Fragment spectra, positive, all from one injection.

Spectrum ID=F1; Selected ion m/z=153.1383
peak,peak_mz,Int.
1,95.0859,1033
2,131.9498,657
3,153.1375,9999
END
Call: Ion formula probably C9H17N2+. This scan alone may not settle the call. Confidence 0.72. It comes off at 8.6 min.

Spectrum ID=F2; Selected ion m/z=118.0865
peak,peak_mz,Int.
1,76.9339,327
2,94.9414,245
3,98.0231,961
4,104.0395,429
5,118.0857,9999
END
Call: Ion formula probably C5H12NO2+. This scan alone may not settle the call. It comes off at 5.5 min.

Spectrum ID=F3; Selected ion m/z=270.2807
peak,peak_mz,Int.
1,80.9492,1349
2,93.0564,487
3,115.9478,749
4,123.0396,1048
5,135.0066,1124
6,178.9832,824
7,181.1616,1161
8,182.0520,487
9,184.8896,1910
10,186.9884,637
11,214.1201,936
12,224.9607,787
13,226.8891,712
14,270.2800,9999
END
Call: Ion formula probably C17H36NO+. This scan alone may not settle the call. It comes off at 8.7 min.

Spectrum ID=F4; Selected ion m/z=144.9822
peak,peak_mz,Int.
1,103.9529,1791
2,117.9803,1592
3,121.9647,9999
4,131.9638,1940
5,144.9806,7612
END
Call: Likely inorganic or metal-containing ion. Confidence 0.80. It comes off at 8.5 min.

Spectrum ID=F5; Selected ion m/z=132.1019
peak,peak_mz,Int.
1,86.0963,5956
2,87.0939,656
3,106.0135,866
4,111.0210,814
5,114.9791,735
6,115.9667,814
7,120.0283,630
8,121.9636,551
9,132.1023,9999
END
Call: Tentatively Leucine, CC(C)CC(N)C(=O)O or a related isomer (C6H13NO2, [M+H]+). Class: Carboxylic acids and derivatives. This scan alone may not settle the call. Confidence 0.67. It comes off at 7.8 min.
Candidates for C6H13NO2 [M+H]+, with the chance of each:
- Leucine, CC(C)CC(N)C(=O)O (67%)
- Isoleucine, CCC(C)C(N)C(=O)O (4%)
- none of these (29%)

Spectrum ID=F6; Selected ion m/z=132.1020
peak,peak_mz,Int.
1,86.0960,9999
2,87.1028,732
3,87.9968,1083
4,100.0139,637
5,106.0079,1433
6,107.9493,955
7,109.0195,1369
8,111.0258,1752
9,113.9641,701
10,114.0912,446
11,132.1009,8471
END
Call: Tentatively Leucine, CC(C)CC(N)C(=O)O or a related isomer (C6H13NO2, [M+H]+). Class: Carboxylic acids and derivatives. This scan alone may not settle the call. Confidence 0.59. It comes off at 6.7 min.
Candidates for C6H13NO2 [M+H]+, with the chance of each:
- Leucine, CC(C)CC(N)C(=O)O (59%)
- Isoleucine, CCC(C)C(N)C(=O)O (5%)
- none of these (36%)

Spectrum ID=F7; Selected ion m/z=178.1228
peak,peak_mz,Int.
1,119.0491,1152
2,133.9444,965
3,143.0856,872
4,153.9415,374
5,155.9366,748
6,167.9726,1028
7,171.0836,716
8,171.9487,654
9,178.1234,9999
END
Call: Ion formula probably C11H16NO+. It comes off at 6.4 min.

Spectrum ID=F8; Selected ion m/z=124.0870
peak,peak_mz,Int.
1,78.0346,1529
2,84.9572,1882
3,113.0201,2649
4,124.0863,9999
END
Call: Ion formula probably C6H10N3+. This scan alone may not settle the call. It comes off at 5.8 min.

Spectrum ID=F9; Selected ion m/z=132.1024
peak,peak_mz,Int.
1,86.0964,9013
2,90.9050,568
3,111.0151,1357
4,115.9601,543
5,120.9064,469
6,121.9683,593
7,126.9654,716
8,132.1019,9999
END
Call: Tentatively Leucine, CC(C)CC(N)C(=O)O or a related isomer (C6H13NO2, [M+H]+). Class: Carboxylic acids and derivatives. This scan alone may not settle the call. Confidence 0.51. It comes off at 6.2 min.
Candidates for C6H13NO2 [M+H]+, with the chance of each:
- Leucine, CC(C)CC(N)C(=O)O (51%)
- Isoleucine, CCC(C)C(N)C(=O)O (6%)
- none of these (43%)

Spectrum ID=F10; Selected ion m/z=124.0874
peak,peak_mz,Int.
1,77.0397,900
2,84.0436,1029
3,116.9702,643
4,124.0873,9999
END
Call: Ion formula probably C6H10N3+. This scan alone may not settle the call. It comes off at 8.4 min.

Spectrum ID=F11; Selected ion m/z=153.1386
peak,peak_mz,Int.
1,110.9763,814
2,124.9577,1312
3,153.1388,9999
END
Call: Ion formula probably C9H17N2+. This scan alone may not settle the call. It comes off at 8.1 min.

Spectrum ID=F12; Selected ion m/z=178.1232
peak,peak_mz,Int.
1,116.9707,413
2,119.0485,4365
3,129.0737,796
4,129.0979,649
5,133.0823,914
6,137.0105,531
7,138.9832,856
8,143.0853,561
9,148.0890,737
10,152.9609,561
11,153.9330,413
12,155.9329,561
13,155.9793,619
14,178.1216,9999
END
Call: The ion is C11H16NO+. This scan alone may not settle the call. It comes off at 5.3 min.

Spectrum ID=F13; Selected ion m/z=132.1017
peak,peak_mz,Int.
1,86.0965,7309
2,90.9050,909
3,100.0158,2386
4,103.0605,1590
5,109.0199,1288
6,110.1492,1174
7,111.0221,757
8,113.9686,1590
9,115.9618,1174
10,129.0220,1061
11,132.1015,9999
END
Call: C6H14NO2+; most likely C6H13NO2 as [M+H]+. No structure assigned. It comes off at 5.7 min.

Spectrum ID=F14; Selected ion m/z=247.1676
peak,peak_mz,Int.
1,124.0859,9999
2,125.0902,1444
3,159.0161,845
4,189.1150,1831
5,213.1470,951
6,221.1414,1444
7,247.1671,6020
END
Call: Ion formula probably C16H23O2+. This scan alone may not settle the call. Much of the strong signal is not assigned to this ion. It comes off at 8.9 min.

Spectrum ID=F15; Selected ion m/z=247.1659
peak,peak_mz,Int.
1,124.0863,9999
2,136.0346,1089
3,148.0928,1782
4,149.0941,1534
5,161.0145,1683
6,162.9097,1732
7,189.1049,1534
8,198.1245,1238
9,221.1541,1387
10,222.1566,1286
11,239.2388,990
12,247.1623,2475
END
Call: Ion formula probably C12H19N6+. This scan alone may not settle the call. Confidence 0.83. It comes off at 8.4 min.

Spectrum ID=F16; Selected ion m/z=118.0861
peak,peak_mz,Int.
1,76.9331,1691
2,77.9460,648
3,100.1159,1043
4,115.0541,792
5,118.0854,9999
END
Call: Ion formula probably C5H12NO2+. It comes off at 8.8 min.

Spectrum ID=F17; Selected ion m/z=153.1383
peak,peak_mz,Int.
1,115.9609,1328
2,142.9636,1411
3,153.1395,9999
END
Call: Ion formula probably C9H17N2+. This scan alone may not settle the call. It comes off at 8.0 min.

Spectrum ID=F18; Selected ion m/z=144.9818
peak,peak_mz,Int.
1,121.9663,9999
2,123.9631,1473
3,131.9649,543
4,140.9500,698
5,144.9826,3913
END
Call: Likely inorganic or metal-containing ion. Confidence 0.80. It comes off at 7.5 min.

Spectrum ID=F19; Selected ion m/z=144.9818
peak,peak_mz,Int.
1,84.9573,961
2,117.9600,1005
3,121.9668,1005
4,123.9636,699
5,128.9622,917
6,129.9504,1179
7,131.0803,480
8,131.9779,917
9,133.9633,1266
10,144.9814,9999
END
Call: Likely inorganic or metal-containing ion. This scan alone may not settle the call. Confidence 0.69. It comes off at 7.1 min.

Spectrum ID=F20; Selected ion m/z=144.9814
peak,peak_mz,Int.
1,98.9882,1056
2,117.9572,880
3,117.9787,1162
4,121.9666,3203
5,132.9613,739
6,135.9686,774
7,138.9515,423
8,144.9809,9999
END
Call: Likely inorganic or metal-containing ion. Confidence 0.80. It comes off at 7.8 min.

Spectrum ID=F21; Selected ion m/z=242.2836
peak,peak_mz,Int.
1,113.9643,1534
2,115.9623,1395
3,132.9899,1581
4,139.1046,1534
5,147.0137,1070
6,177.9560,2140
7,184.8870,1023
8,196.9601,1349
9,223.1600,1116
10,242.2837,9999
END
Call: Ion formula probably C16H36N+. It comes off at 8.3 min.

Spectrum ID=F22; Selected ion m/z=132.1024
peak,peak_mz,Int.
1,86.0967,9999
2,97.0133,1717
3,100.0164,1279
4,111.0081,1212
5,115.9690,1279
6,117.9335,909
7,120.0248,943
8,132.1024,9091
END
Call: C6H14NO2+; most likely C6H13NO2 as [M+H]+. No structure assigned. Class: Carboxylic acids and derivatives. This scan alone may not settle the call. Confidence 0.84. It comes off at 7.3 min.
Candidates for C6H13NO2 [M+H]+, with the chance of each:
- Leucine, CC(C)CC(N)C(=O)O (43%)
- Isoleucine, CCC(C)C(N)C(=O)O (5%)
- none of these (52%)

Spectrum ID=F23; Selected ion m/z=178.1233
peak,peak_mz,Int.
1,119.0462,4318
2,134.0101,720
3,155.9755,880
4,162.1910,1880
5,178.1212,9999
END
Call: Ion formula probably C11H16NO+. This scan alone may not settle the call. It comes off at 8.6 min.

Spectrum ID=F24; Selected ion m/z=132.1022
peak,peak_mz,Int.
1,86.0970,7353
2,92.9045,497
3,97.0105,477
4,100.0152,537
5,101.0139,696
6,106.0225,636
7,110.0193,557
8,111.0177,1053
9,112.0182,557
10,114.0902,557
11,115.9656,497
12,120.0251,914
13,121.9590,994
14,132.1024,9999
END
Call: Tentatively Leucine, CC(C)CC(N)C(=O)O or a related isomer (C6H13NO2, [M+H]+). Class: Carboxylic acids and derivatives. This scan alone may not settle the call. Confidence 0.57. It comes off at 8.4 min.
Candidates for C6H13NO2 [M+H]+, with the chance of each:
- Leucine, CC(C)CC(N)C(=O)O (57%)
- Isoleucine, CCC(C)C(N)C(=O)O (8%)
- none of these (35%)

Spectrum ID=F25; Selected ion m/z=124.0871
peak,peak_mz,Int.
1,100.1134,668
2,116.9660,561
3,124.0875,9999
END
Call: Ion formula probably C6H10N3+. This scan alone may not settle the call. It comes off at 7.3 min.

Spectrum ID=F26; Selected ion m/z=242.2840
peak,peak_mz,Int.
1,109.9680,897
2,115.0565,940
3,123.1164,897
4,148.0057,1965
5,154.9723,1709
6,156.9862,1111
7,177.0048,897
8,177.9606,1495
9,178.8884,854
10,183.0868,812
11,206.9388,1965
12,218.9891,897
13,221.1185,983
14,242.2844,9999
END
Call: Ion formula probably C16H36N+. It comes off at 7.2 min.

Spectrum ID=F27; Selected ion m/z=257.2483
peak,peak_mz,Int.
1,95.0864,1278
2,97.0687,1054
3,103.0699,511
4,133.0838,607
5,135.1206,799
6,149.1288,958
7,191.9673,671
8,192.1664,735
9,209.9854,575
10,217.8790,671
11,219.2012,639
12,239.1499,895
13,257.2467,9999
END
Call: The ion is C16H33O2+. This scan alone may not settle the call. It comes off at 7.7 min.

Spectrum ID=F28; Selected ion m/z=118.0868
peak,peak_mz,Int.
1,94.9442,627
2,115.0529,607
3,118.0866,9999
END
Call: Ion formula probably C5H12NO2+. This scan alone may not settle the call. It comes off at 8.3 min.

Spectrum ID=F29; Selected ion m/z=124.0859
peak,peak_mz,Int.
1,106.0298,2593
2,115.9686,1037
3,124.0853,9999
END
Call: The ion is C6H10N3+. This scan alone may not settle the call. It comes off at 6.2 min.

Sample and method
Mass spectrometer: maXis
Run type: blank
Study: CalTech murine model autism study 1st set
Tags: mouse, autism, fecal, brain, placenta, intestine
